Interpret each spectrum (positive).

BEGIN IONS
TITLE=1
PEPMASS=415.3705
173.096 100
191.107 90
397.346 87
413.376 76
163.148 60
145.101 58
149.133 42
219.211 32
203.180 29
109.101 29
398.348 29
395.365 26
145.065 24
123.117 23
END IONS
Losses from the precursor: HF to 395.365. Observed at 16.1 min.

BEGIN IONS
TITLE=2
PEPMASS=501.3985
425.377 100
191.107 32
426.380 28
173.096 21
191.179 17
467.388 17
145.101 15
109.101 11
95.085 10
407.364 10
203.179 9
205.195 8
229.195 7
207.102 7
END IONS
Tentative formulas, best first: C32H53O4+ 0.11. Observed at 16.1 min.

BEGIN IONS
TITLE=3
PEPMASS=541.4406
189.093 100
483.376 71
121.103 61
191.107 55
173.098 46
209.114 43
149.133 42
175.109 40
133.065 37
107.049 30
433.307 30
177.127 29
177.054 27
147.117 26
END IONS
Not annotated. Observed at 15.8 min.

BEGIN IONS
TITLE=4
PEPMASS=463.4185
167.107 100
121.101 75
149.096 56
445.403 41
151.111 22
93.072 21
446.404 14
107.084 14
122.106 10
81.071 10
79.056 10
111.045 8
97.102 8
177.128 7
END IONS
Tentative formulas, best first: C30H55O3+ 0.23. Small ions: 97.102 C7H13+, 81.071 C6H9+, 79.056 C6H7+. Observed at 16.6 min.

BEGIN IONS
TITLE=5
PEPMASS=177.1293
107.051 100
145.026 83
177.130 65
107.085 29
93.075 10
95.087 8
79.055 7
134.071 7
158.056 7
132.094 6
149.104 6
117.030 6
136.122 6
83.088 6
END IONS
Small ions: 95.087 C7H11+, 79.055 C6H7+. Observed at 16.5 min.

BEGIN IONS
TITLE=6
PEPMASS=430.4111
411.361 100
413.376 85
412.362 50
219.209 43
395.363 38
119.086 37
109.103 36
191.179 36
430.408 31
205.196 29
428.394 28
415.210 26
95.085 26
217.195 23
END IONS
Small ions: 109.103 C8H13+. Observed at 16.7 min.

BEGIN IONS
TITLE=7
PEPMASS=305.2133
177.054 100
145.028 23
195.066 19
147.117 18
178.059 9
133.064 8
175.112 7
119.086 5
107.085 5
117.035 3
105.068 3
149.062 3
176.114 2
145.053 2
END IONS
Ion formula probably C19H29O3+. (p = 0.78). Observed at 16.3 min.
Assigned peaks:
- 107.085 C8H11+
- 119.086 C9H11+
- 133.064 C9H9O+
- 145.028 C9H5O2+
- 175.112 C12H15O+
- 177.054 C10H9O3+

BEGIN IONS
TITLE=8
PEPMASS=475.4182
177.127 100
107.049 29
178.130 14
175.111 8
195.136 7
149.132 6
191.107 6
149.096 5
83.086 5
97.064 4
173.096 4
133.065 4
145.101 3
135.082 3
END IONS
Ion formula probably C31H55O3+. (p = 0.79). Observed at 16.7 min.
Assigned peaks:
- 83.086 C6H11+
- 97.064 C6H9O+
- 107.049 C7H7O+
- 149.096 C10H13O+
- 175.111 C12H15O+
- 177.127 C12H17O+
- 191.107 C12H15O2+
- 195.136 C12H19O2+

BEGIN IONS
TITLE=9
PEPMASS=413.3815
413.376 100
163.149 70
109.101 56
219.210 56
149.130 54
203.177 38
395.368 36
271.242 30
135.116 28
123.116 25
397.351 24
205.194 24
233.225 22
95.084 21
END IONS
Likely formula C29H48O ([M+H]+, ion C29H49O+). (p = 0.73). Observed at 16.2 min.
Assigned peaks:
- 95.084 C7H11+
- 109.101 C8H13+
- 135.116 C10H15+
- 163.149 C12H19+
- 203.177 C15H23+
- 205.194 C15H25+
- 219.210 C16H27+
- 233.225 C17H29+
- 271.242 C20H31+
- 395.368 C29H47+
- 397.351 C28H45O+
- 413.376 C29H49O+ precursor

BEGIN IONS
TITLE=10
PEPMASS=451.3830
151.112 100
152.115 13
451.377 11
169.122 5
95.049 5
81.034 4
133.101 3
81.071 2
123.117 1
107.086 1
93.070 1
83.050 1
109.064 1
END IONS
Tentative formulas, best first: C28H51O4+ 0.12. Observed at 16.6 min.

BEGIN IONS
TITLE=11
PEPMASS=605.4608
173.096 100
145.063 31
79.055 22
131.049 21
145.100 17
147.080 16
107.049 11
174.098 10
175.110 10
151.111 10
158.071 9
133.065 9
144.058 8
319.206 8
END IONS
Ion formula probably C40H61O4+. (p = 0.61). Observed at 17.0 min.
Assigned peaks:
- 79.055 C6H7+
- 107.049 C7H7O+
- 131.049 C9H7O+
- 133.065 C9H9O+
- 145.063 C10H9O+
- 145.100 C11H13+
- 147.080 C10H11O+
- 151.111 C10H15O+
- 173.096 C12H13O+
- 175.110 C12H15O+
- 319.206 C23H27O+

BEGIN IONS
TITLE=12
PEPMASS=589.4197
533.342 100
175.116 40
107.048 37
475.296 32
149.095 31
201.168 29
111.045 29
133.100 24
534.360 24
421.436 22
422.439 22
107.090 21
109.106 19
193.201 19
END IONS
Unassigned. Observed at 15.9 min.

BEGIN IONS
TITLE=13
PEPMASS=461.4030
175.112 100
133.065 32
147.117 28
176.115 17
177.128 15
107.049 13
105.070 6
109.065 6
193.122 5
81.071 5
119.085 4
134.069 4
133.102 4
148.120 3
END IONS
Ion formula probably C30H53O3+. (p = 0.86). Observed at 15.8 min.
Assigned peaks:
- 81.071 C6H9+
- 105.070 C8H9+
- 107.049 C7H7O+
- 109.065 C7H9O+
- 119.085 C9H11+
- 133.065 C9H9O+
- 175.112 C12H15O+
- 177.128 C12H17O+
- 193.122 C12H17O2+

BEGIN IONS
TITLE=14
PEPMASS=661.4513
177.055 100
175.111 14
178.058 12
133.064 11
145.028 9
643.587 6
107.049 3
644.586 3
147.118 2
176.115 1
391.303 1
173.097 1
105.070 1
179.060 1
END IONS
Ion formula probably C42H61O6+. (p = 0.81). Observed at 16.7 min.
Assigned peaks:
- 133.064 C9H9O+
- 145.028 C9H5O2+
- 175.111 C12H15O+
- 177.055 C10H9O3+

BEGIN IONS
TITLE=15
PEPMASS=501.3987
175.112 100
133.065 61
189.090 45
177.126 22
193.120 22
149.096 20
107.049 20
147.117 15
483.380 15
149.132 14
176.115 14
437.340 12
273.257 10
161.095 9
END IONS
Ion formula probably C32H53O4+. A better scan would help confirm this. (p = 0.75). Observed at 16.7 min.
Assigned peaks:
- 107.049 C7H7O+
- 133.065 C9H9O+
- 149.096 C10H13O+
- 161.095 C11H13O+
- 175.112 C12H15O+
- 177.126 C12H17O+
- 189.090 C12H13O2+
- 273.257 C20H33+
- 437.340 C30H45O2+
- 483.380 C32H51O3+

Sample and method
Species: Euphorbia hyssopifolia
Acquired on: Maxis II q-TOF
Study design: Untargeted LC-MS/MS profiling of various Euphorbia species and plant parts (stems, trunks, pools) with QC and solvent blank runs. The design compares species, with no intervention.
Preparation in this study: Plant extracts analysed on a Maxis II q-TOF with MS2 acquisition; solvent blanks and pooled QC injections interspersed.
Material: stem
Project: Various plant parts
Keywords: Euphorbia, LC-MS
Accession: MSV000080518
